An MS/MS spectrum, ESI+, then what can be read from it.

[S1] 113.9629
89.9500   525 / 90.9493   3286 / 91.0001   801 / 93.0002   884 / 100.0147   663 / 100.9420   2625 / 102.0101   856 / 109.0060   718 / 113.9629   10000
Likely inorganic or metal-containing ion. Confidence 0.80. Retention time: 14.8 min.

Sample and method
Species: Citrus sinensis
Acquired on: maXis 4G
Sample: extract: ethanol (100%); material: leaf
Data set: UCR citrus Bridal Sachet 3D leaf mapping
Keywords: citrus, orange, HLB, greening, leaf
